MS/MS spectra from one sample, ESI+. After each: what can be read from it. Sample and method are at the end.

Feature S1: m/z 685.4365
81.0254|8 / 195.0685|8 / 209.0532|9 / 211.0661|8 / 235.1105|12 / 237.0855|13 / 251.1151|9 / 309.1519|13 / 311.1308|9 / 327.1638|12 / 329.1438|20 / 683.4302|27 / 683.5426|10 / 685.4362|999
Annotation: Composition C42H63NaO4P+; not identified further. Another ion of the same compound would help confirm this. RT 7.8 min.

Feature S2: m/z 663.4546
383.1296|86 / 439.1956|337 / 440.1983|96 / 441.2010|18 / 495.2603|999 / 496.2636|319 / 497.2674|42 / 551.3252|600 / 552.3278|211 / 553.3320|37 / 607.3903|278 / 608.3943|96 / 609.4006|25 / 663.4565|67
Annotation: Composition C42H64O4P+; not identified further. A better scan would help confirm this. Some main peaks are unassigned, so the spectrum may be mixed. RT 6.7 min.

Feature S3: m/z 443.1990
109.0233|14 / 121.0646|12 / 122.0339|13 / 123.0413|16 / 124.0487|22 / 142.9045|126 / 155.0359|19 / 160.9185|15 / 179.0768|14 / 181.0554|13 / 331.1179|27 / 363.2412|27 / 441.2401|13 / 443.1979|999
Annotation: Mass differences fit SO3 to 363.2412. By mass alone: 121.0646 C8H9O+. RT 5.2 min.

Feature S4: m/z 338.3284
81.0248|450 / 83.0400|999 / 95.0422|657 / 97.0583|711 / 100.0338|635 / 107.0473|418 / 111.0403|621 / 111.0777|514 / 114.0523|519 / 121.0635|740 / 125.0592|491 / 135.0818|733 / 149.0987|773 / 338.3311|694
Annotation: No annotation. RT 4.5 min.

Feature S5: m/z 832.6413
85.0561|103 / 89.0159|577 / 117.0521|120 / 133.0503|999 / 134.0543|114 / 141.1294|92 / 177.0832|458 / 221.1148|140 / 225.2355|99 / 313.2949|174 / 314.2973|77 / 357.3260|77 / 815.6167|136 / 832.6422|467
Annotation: Unassigned. RT 4.2 min.

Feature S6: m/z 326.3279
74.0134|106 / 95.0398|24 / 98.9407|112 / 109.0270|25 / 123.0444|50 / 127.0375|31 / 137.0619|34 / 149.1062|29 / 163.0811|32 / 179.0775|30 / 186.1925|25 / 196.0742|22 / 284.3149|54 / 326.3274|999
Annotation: Not annotated. RT 4.7 min.

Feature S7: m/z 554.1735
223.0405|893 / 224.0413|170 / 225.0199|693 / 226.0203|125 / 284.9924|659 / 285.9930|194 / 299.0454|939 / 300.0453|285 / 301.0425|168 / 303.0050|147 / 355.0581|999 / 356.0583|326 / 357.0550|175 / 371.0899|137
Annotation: Tentative formulas, best first: C29H27F3N3O3S+ 0.41. RT 4.0 min.

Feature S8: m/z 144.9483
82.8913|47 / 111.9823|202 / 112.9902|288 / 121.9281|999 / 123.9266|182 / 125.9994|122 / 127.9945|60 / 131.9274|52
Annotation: Reads as inorganic or metal-containing ion. RT 7.8 min.

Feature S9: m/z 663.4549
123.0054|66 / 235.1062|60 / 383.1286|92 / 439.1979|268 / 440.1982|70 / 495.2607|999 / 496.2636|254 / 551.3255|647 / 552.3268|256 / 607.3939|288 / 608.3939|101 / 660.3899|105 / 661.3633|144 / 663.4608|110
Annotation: Composition C42H64O4P+; not identified further. A better scan would help confirm this. Some main peaks are unassigned, so the spectrum may be mixed. RT 7.2 min.

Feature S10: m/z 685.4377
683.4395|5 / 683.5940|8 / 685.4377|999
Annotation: Composition C42H63NaO4P+; not identified further. Another ion of the same compound would help confirm this. RT 6.5 min.

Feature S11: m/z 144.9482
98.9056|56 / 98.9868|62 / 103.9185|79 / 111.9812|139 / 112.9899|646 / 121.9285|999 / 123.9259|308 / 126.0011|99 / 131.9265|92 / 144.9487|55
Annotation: Reads as inorganic or metal-containing ion. RT 7.3 min.

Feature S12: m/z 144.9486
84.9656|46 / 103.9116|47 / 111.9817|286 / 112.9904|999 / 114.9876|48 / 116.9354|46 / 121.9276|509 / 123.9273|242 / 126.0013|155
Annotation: Reads as inorganic or metal-containing ion. RT 6.0 min.

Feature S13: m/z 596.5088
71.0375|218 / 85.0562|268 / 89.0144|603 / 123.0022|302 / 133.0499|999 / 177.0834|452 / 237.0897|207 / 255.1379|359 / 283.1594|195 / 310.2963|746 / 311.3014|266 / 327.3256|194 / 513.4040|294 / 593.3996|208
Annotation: By mass alone: 133.0499 C5H9O4+. RT 4.6 min.

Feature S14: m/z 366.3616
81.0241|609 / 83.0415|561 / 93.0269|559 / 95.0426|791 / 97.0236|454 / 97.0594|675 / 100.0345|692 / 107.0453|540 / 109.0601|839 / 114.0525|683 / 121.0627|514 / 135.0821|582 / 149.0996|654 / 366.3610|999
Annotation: No confident match or formula. RT 4.8 min.

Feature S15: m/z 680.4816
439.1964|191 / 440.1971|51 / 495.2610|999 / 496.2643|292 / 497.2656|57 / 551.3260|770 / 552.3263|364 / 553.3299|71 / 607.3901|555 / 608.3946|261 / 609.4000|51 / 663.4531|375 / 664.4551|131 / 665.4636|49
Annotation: Tentative composition C42H67NO4P+. RT 6.7 min.

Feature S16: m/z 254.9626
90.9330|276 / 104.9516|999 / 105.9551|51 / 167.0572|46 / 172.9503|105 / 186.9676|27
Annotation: Reads as inorganic or metal-containing ion. RT 8.8 min.

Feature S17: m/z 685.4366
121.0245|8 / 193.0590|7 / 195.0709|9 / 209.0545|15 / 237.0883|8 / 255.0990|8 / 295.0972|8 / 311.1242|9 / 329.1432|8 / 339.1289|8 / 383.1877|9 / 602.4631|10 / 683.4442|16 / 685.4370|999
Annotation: Composition C42H63NaO4P+; not identified further. Another ion of the same compound would help confirm this. RT 7.2 min.

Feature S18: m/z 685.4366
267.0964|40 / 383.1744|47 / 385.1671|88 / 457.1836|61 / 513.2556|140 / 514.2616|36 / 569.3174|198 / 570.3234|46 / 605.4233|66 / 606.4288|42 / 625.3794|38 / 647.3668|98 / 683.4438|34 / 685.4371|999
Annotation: Composition C42H63NaO4P+; not identified further. Another ion of the same compound would help confirm this. RT 5.6 min.

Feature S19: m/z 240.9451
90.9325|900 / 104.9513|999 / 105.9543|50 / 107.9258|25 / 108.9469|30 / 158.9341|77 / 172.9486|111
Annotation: Reads as inorganic or metal-containing ion. RT 8.8 min.

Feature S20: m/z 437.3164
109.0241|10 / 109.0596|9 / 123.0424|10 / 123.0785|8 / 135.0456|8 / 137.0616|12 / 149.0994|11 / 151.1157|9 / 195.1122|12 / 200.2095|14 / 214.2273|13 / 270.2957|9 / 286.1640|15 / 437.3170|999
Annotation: Tentative composition C28H41N2O2+. A better scan would help confirm this. RT 4.1 min.

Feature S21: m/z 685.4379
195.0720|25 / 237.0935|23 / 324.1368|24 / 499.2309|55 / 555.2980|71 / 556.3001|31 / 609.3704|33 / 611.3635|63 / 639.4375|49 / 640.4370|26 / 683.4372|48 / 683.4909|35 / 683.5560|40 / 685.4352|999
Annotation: Composition C42H63NaO4P+; not identified further. Another ion of the same compound would help confirm this. RT 5.0 min.

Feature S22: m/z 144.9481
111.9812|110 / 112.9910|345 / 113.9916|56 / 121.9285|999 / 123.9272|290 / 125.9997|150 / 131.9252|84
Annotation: Reads as inorganic or metal-containing ion. RT 8.4 min.

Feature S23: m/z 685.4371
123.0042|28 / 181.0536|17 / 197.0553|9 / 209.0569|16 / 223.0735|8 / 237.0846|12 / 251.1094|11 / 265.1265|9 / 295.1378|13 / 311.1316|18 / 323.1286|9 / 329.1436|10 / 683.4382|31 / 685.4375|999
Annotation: Composition C42H63NaO4P+; not identified further. Another ion of the same compound would help confirm this. RT 8.4 min.

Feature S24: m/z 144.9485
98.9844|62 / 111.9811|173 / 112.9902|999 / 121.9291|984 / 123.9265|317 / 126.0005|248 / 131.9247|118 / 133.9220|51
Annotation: Reads as inorganic or metal-containing ion. RT 5.1 min.

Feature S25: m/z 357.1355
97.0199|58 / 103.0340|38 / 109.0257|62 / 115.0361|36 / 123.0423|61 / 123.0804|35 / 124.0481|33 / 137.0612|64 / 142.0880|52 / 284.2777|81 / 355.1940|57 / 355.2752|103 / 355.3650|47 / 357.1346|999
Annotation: By mass alone: 123.0804 C8H11O+. RT 4.7 min.

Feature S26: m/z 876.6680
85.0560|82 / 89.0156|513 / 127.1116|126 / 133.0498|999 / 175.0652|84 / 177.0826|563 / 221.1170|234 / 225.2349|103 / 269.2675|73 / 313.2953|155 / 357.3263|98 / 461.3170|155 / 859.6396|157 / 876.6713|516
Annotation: Mass differences fit NH3 to 859.6396. By mass alone: 133.0498 C5H9O4+, 127.1116 C8H15O+. RT 4.2 min.

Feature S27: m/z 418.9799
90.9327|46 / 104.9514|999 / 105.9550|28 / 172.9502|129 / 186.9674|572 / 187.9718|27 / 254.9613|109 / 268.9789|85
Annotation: Reads as inorganic or metal-containing ion. RT 8.8 min.

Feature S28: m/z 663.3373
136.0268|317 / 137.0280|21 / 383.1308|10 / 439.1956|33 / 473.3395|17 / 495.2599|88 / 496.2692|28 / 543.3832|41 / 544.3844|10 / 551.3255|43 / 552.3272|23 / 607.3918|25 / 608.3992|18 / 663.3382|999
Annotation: Tentative composition C31H47N6O10+. The call may need more than this one scan. RT 5.4 min.
Possible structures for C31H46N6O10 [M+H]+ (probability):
12% CC(NC(=O)C1CCCN1C(=O)C(NC(=O)C(Cc1ccccc1)NC(=O)C(N)CCC(=O)O)C(C)O)C(=O)NC(C(=O)O)C(C)C (in silico)
88% other
Peak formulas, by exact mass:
663.3382: C31H47N6O10+ precursor
552.3272: C28H46N3O8+ (C3HN3O2 lost)
473.3395: C29H41N6+ (C2H6O10 lost)
439.1956: C22H31O9+
136.0268: C6H4N2O2+•

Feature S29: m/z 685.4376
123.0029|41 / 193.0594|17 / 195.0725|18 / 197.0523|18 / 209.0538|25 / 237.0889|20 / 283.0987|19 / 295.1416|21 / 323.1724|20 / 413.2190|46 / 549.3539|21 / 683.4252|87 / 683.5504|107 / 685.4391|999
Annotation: Composition C42H63NaO4P+; not identified further. Another ion of the same compound would help confirm this. RT 6.2 min.

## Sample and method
Source: Pseudo-nitzschia multistriata
MS platform: impact HD
This injection: extract: methanol; C18 solid phase extraction; material: culture supernatant (exometabolome)
Data set: Pseudo-nitzschia multistriata
